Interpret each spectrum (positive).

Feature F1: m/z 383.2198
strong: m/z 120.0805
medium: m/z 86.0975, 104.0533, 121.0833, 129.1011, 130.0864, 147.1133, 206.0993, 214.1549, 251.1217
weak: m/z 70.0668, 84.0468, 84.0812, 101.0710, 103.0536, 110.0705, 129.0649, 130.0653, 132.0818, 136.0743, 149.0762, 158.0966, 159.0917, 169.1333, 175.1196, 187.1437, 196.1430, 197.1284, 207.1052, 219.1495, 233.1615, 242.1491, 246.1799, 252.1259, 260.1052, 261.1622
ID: By mass alone: 158.0966 C11H12N+, 130.0653 C9H8N+, 110.0705 C5H8N3+, 103.0536 C8H7+, 86.0975 C5H12N+, 84.0812 C5H10N+. RT 3.4 min.

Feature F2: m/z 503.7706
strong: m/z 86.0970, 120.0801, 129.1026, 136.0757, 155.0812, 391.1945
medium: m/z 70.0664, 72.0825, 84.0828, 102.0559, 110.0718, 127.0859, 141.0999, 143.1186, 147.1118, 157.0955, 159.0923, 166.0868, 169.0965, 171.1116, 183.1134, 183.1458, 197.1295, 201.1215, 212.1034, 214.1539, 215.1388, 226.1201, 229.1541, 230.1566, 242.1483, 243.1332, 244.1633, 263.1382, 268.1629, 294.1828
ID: By mass alone: 143.1186 C7H15N2O+, 102.0559 C4H8NO2+, 86.0970 C5H12N+. Often a marker: 86.0970 (leucine or isoleucine immonium); isomers are possible. RT 3.3 min.

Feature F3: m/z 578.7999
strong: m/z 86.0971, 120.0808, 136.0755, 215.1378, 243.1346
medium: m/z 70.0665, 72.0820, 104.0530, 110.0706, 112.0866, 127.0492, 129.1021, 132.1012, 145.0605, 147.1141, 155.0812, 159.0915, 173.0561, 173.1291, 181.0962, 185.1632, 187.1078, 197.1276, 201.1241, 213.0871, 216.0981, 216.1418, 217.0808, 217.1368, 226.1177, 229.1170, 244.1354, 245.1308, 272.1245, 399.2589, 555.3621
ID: By mass alone: 86.0971 C5H12N+. Often a marker: 86.0971 (leucine or isoleucine immonium); isomers are possible. RT 3.3 min.

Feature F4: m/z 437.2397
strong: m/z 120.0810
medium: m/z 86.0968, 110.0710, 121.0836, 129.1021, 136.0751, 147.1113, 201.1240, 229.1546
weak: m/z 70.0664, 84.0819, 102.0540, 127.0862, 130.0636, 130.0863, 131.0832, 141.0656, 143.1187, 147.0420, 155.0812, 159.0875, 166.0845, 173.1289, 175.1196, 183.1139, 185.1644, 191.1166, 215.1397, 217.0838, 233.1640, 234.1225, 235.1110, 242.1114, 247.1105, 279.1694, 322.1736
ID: Likely formula C21H32N4O6 ([M+H]+, ion C21H33N4O6+). A better scan would help confirm this. RT 3.4 min.
Annotated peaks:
  86.0968 C5H12N+
  102.0540 C4H8NO2+
  110.0710 C5H8N3+
  127.0862 C6H11N2O+
  130.0863 C6H12NO2+
  141.0656 C6H9N2O2+
  143.1187 C7H15N2O+
  155.0812 C7H11N2O2+
  159.0875 C5H11N4O2+
  173.1289 C8H17N2O2+
  175.1196 C6H15N4O2+
  185.1644 C10H21N2O+
  191.1166 C11H15N2O+
  201.1240 C9H17N2O3+
  215.1397 C10H19N2O3+
  229.1546 C11H21N2O3+
  233.1640 C14H21N2O+
  234.1225 C12H16N3O2+
  235.1110 C17H15O+
  242.1114 C10H16N3O4+
  247.1105 C18H15O+
  279.1694 C15H23N2O3+
  322.1736 C16H24N3O4+

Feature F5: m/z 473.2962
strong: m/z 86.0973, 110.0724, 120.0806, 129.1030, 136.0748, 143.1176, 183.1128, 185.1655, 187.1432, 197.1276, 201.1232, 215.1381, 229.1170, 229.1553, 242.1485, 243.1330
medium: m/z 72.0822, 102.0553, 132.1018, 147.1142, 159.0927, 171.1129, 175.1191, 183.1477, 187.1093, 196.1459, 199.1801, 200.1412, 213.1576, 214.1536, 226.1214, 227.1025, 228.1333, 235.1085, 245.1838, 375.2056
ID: Likely formula C22H40N4O7 ([M+H]+, ion C22H41N4O7+). RT 3.3 min.
Annotated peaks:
  86.0973 C5H12N+
  102.0553 C4H8NO2+
  132.1018 C6H14NO2+
  143.1176 C7H15N2O+
  171.1129 C8H15N2O2+
  175.1191 C6H15N4O2+
  183.1128 C9H15N2O2+
  183.1477 C10H19N2O+
  185.1655 C10H21N2O+
  187.1093 C11H13N3+•
  187.1432 C9H19N2O2+
  197.1276 C10H17N2O2+
  199.1801 C11H23N2O+
  201.1232 C9H17N2O3+
  214.1536 C10H20N3O2+
  215.1381 C10H19N2O3+
  226.1214 C15H16NO+
  227.1025 C10H15N2O4+
  228.1333 C10H18N3O3+
  229.1170 C10H17N2O4+
  229.1553 C11H21N2O3+
  235.1085 C12H15N2O3+
  242.1485 C11H20N3O3+
  243.1330 C11H19N2O4+
  245.1838 C12H25N2O3+
  375.2056 C21H29NO5+•

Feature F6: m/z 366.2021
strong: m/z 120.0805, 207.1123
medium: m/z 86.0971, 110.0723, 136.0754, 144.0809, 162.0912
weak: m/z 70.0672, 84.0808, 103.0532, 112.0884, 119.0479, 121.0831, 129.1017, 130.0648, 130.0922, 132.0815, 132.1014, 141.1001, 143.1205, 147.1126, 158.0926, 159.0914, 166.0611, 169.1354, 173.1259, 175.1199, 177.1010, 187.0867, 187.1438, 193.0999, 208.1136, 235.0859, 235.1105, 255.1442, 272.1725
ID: Likely formula C18H27N3O5 ([M+H]+, ion C18H28N3O5+). Likely class: Polypeptides. RT 3.3 min.
Chance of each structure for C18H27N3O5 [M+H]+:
  23% Ser-Phe-Leu, CC(C)CC(NC(=O)C(Cc1ccccc1)NC(=O)C(N)CO)C(=O)O
  15% Ser-Phe-Ile, CCC(C)C(NC(=O)C(Cc1ccccc1)NC(=O)C(N)CO)C(=O)O
  62% not listed
Annotated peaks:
  86.0971 C5H12N+
  144.0809 C10H10N+
  162.0912 C10H12NO+
  207.1123 C11H15N2O2+

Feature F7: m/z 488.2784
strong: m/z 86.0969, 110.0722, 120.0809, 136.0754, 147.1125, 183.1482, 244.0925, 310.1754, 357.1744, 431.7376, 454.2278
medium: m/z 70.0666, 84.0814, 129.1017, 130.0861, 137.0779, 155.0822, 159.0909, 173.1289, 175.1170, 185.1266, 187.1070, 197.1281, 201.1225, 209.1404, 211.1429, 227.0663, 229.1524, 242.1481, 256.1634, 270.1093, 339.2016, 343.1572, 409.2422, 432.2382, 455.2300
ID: By mass alone: 159.0909 C10H11N2+, 86.0969 C5H12N+, 84.0814 C5H10N+. Often a marker: 159.0909 (tryptophan immonium), 86.0969 (leucine or isoleucine immonium), 84.0814 (lysine or pipecolate immonium); isomers are possible. RT 3.3 min.

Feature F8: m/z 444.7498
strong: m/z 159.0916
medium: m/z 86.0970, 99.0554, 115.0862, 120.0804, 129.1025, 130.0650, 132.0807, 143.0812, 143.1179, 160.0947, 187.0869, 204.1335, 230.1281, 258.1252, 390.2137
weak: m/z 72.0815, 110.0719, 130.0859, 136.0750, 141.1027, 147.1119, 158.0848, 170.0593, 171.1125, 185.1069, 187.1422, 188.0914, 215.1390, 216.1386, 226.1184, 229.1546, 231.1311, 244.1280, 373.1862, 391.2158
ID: By mass alone: 132.0807 C9H10N+, 130.0650 C9H8N+, 115.0862 C5H11N2O+, 99.0554 C4H7N2O+, 86.0970 C5H12N+, 72.0815 C4H10N+. Often a marker: 130.0650 (indole methylene), 86.0970 (leucine or isoleucine immonium); isomers are possible. RT 3.3 min.

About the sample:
Organism: Mus musculus
Instrument: impact
Study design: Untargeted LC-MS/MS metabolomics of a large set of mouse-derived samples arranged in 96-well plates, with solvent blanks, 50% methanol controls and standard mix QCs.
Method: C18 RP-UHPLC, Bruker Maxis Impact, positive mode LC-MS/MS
